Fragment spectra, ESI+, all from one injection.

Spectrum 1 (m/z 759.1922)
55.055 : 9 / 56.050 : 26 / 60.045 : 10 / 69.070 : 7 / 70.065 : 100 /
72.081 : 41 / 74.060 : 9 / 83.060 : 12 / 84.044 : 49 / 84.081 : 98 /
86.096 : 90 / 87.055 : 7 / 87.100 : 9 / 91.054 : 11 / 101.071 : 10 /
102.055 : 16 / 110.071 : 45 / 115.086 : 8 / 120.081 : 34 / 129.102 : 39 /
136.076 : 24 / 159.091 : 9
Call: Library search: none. Formula candidates: C21H40N6O22P+ 0.14. By mass alone: 159.091 C10H11N2+, 136.076 C8H10NO+, 129.102 C6H13N2O+, 120.081 C8H10N+, 115.086 C5H11N2O+, 110.071 C5H8N3+, 102.055 C4H8NO2+, 101.071 C4H9N2O+, 91.054 C7H7+, 87.055 C3H7N2O+, 86.096 C5H12N+, 84.081 C5H10N+, 84.044 C4H6NO+, 83.060 C4H7N2+, 74.060 C3H8NO+, 72.081 C4H10N+, 70.065 C4H8N+, 69.070 C5H9+, 60.045 C2H6NO+, 56.050 C3H6N+, 55.055 C4H7+. Retention time: 358 s.

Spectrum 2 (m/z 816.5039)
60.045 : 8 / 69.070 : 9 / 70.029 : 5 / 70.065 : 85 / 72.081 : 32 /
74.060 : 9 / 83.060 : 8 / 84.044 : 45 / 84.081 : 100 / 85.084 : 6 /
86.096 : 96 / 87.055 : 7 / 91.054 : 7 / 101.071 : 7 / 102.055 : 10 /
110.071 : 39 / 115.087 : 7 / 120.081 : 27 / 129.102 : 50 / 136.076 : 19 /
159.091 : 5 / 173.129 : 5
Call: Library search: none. Formula: undetermined. By mass alone: 136.076 C8H10NO+, 129.102 C6H13N2O+, 120.081 C8H10N+, 115.087 C5H11N2O+, 110.071 C5H8N3+, 102.055 C4H8NO2+, 101.071 C4H9N2O+, 91.054 C7H7+, 87.055 C3H7N2O+, 86.096 C5H12N+, 84.081 C5H10N+, 84.044 C4H6NO+, 83.060 C4H7N2+, 74.060 C3H8NO+, 72.081 C4H10N+, 70.065 C4H8N+, 70.029 C3H4NO+, 69.070 C5H9+, 60.045 C2H6NO+. Retention time: 358 s.

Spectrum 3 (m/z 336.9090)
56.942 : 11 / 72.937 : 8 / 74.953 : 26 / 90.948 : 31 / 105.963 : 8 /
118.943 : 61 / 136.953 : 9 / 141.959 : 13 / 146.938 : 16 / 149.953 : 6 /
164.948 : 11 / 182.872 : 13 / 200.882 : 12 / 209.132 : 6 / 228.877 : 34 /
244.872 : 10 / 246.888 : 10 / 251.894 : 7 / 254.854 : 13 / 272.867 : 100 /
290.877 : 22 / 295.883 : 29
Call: Likely inorganic or metal-containing ion. Retention time: 359 s.

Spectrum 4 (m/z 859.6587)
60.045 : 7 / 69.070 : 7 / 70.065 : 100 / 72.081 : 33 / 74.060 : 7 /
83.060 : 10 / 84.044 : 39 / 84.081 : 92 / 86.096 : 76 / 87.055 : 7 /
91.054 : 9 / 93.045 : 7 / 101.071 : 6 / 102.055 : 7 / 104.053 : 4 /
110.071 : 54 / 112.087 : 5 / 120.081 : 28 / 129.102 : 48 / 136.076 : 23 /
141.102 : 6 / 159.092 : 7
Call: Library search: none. Formula: undetermined. By mass alone: 159.092 C10H11N2+, 141.102 C7H13N2O+, 136.076 C8H10NO+, 129.102 C6H13N2O+, 120.081 C8H10N+, 110.071 C5H8N3+, 102.055 C4H8NO2+, 101.071 C4H9N2O+, 93.045 C5H5N2+, 91.054 C7H7+, 87.055 C3H7N2O+, 86.096 C5H12N+, 84.081 C5H10N+, 84.044 C4H6NO+, 83.060 C4H7N2+, 74.060 C3H8NO+, 72.081 C4H10N+, 70.065 C4H8N+, 69.070 C5H9+, 60.045 C2H6NO+. Retention time: 365 s.

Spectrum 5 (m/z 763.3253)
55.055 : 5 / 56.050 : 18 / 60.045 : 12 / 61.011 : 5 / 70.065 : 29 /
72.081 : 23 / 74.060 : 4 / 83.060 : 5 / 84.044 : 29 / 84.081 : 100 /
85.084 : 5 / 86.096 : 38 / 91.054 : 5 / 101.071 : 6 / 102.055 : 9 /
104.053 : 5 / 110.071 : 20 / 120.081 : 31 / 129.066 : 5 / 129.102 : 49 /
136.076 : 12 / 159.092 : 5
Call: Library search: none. Formula: undetermined. By mass alone: 159.092 C10H11N2+, 136.076 C8H10NO+, 129.102 C6H13N2O+, 120.081 C8H10N+, 110.071 C5H8N3+, 102.055 C4H8NO2+, 101.071 C4H9N2O+, 86.096 C5H12N+, 84.081 C5H10N+, 84.044 C4H6NO+, 72.081 C4H10N+, 70.065 C4H8N+, 60.045 C2H6NO+, 56.050 C3H6N+. Retention time: 367 s.

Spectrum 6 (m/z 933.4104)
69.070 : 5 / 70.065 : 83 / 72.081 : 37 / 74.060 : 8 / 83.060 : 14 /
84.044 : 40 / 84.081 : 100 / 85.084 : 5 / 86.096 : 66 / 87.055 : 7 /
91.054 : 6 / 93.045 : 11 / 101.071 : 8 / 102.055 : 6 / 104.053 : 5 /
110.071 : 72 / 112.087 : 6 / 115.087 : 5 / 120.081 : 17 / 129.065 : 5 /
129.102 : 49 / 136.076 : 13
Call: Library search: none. Formula: undetermined. By mass alone: 136.076 C8H10NO+, 129.102 C6H13N2O+, 120.081 C8H10N+, 112.087 C5H10N3+, 110.071 C5H8N3+, 102.055 C4H8NO2+, 101.071 C4H9N2O+, 93.045 C5H5N2+, 91.054 C7H7+, 87.055 C3H7N2O+, 86.096 C5H12N+, 84.081 C5H10N+, 84.044 C4H6NO+, 83.060 C4H7N2+, 74.060 C3H8NO+, 72.081 C4H10N+, 70.065 C4H8N+, 69.070 C5H9+. Retention time: 368 s.

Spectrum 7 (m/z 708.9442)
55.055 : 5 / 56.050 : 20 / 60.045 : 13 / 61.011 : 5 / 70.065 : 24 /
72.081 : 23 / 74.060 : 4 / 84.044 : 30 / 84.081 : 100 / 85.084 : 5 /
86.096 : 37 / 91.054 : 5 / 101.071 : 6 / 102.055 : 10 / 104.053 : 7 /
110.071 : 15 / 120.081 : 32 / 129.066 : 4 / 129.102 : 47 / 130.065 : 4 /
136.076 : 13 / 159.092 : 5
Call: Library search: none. Formula: undetermined. By mass alone: 159.092 C10H11N2+, 136.076 C8H10NO+, 129.102 C6H13N2O+, 120.081 C8H10N+, 110.071 C5H8N3+, 102.055 C4H8NO2+, 101.071 C4H9N2O+, 86.096 C5H12N+, 84.081 C5H10N+, 84.044 C4H6NO+, 72.081 C4H10N+, 70.065 C4H8N+, 60.045 C2H6NO+, 56.050 C3H6N+. Retention time: 371 s.

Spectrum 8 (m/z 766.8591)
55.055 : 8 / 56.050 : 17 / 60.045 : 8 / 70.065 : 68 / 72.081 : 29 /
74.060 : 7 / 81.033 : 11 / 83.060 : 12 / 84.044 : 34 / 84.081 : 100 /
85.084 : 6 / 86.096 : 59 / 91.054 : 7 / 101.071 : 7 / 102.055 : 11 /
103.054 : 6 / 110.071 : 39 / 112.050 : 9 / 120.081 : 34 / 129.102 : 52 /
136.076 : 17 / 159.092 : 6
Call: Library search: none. Formula: undetermined. By mass alone: 159.092 C10H11N2+, 136.076 C8H10NO+, 129.102 C6H13N2O+, 120.081 C8H10N+, 112.050 C4H6N3O+, 110.071 C5H8N3+, 103.054 C8H7+, 102.055 C4H8NO2+, 101.071 C4H9N2O+, 91.054 C7H7+, 86.096 C5H12N+, 84.081 C5H10N+, 84.044 C4H6NO+, 83.060 C4H7N2+, 81.033 C5H5O+, 74.060 C3H8NO+, 72.081 C4H10N+, 70.065 C4H8N+, 60.045 C2H6NO+, 56.050 C3H6N+, 55.055 C4H7+. Retention time: 373 s.

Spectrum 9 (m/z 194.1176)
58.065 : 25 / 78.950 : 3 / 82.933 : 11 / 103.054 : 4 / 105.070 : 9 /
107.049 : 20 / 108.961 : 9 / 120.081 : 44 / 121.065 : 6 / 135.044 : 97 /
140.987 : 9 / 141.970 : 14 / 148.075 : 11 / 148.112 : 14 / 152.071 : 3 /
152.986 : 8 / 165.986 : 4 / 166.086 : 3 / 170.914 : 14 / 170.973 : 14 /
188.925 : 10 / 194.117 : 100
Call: Likely formula C11H15NO2 ([M+H]+, ion C11H16NO2+). Retention time: 450 s.
Annotated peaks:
58.065: C3H8N+
103.054: C8H7+ (loss of C3H9NO2)
105.070: C8H9+ (loss of C3H7NO2)
107.049: C7H7O+ (loss of C4H9NO)
120.081: C8H10N+ (loss of C3H6O2)
121.065: C8H9O+ (loss of C3H7NO)
135.044: C8H7O2+ (loss of C3H9N)
148.075: C9H10NO+ (loss of C2H6O)
148.112: C10H14N+ (loss of CH2O2)
194.117: precursor

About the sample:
Sample origin: Mus musculus
Mass spectrometer: Q Exactive
Setting: ileum
Distance from anus: 15 cm
Treatment: Trypanosoma cruzi infection
Time: 12 days post infection
Material: small intestine tissue
Health: Chagas disease
Method: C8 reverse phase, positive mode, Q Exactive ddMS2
Dataset: Mice GIMap Small-Intestine Positive
